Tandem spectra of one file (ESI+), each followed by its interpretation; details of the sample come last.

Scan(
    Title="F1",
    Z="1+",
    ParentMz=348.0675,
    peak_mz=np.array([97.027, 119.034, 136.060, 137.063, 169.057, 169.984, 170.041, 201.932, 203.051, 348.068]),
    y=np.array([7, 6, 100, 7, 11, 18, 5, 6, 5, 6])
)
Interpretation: Likely adenosine 5'-monophosphate, Nc1ncnc2c1ncn2C1OC(COP(=O)(O)O)C(O)C1O (C10H14N5O7P, [M+H]+). Class: Purine nucleotides. (p = 0.75). Observed at 34 s.
Peak formulas, by exact mass: 97.027 = C5H5O2+; 119.034 = C5H3N4+; 136.060 = C5H6N5+ protonated adenine; 348.068 = C10H15N5O7P+ precursor
Candidates for C10H14N5O7P [M+H]+, with the chance of each: adenosine 5'-monophosphate, Nc1ncnc2c1ncn2C1OC(COP(=O)(O)O)C(O)C1O: 0.75; 2'-Adenylic acid, Nc1ncnc2c1ncn2C1OC(CO)C(O)C1OP(=O)(O)O: 0.05; 3'-AMP, Nc1ncnc2c1ncn2C1OC(CO)C(OP(=O)(O)O)C1O: 0.04; 7-(5-O-phosphono-ribofuranosyl)-7H-purin-2-amine, N=c1nc2ncn(C3OC(COP(=O)(O)O)C(O)C3O)c2c[nH]1: 0.03; not listed: 0.13

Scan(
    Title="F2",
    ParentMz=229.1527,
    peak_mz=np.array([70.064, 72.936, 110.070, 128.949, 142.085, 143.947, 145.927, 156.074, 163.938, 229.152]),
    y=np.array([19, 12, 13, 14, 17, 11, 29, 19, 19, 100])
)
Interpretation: The ion is C11H21N2O3+. A better scan would help confirm this. Observed at 62 s.

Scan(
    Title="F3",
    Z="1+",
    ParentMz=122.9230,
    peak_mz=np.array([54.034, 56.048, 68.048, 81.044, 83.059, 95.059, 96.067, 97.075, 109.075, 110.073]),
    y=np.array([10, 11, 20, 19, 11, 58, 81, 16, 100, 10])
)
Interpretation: No confident match or formula. Observed at 26 s.

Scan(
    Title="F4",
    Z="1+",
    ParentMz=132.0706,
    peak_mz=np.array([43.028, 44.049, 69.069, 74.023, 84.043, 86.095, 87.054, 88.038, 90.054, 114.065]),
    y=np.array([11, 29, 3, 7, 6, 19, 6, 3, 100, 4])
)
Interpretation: Low-mass fragments fit 86.095 C5H12N+. Observed at 49 s.

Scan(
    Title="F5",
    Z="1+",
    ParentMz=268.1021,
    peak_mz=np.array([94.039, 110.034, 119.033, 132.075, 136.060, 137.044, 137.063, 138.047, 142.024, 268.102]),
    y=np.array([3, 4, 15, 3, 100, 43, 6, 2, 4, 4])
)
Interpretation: Likely Adenosine, Nc1ncnc2c1ncn2C1OC(CO)C(O)C1O (C10H13N5O4, [M+H]+). (p = 0.83). Observed at 48 s.
Peak formulas, by exact mass: 110.034 = C4H4N3O+; 136.060 = C5H6N5+ protonated adenine; 137.044 = C5H5N4O+; 268.102 = C10H14N5O4+ precursor
Candidates for C10H13N5O4 [M+H]+, with the chance of each: Adenosine, Nc1ncnc2c1ncn2C1OC(CO)C(O)C1O: 0.83; not listed: 0.17

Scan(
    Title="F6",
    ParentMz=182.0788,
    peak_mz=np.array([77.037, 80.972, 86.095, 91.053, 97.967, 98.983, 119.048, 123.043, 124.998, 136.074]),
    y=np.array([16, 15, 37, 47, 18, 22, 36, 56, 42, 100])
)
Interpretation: Likely Tyrosine, NC(Cc1ccc(O)cc1)C(=O)O (C9H11NO3, [M+H]+). Class: Carboxylic acids and derivatives. (p = 0.86). Observed at 55 s.
Peak formulas, by exact mass: 91.053 = C7H7+ benzyl/tropylium; 119.048 = C8H7O+ (CH5NO2 lost); 123.043 = C7H7O2+ (C2H5NO lost); 136.074 = C8H10NO+ tyrosine immonium
Candidates for C9H11NO3 [M+H]+, with the chance of each: Tyrosine, NC(Cc1ccc(O)cc1)C(=O)O: 0.86; not listed: 0.14

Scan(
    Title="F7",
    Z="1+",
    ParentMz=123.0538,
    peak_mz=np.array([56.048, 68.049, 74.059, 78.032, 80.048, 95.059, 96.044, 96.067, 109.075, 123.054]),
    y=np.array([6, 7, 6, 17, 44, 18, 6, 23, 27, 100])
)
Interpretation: Likely Nicotinamide, NC(=O)c1cccnc1 (C6H6N2O, [M+H]+). Class: Pyridines and derivatives. (p = 0.73). Observed at 42 s.
Peak formulas, by exact mass: 56.048 = C3H6N+ (C3HNO lost); 68.049 = C4H6N+ (C2HNO lost); 78.032 = C5H4N+ (CH3NO lost); 80.048 = C5H6N+ (HNCO lost); 95.059 = C5H7N2+ (CO lost); 96.044 = C5H6NO+ (HCN lost); 123.054 = C6H7N2O+ precursor
Candidates for C6H6N2O [M+H]+, with the chance of each: Nicotinamide, NC(=O)c1cccnc1: 0.73; 1,4-dihydrofuro[3,4-b]pyrrol-6-imine, N=C1OCc2cc[nH]c21: 0.08; Isonicotinamide, NC(=O)c1ccncc1: 0.06; 4H-furo[3,2-b]pyrrol-2-amine, Nc1cc2[nH]ccc2o1: 0.03; not listed: 0.10

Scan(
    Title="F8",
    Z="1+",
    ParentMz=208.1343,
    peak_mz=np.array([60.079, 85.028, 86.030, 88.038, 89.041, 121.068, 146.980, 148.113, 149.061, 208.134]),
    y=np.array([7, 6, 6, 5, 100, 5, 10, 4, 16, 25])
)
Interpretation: Losses from the precursor: C3H9N to 149.061. Low-mass fragments fit 85.028 C4H5O2+. Ranked ion formulas (unconfirmed): C9H22NO2S+, score 0.29. Observed at 44 s.

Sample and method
Mass spectrometer: impact II
Sample: run type: pooled QC
Dataset: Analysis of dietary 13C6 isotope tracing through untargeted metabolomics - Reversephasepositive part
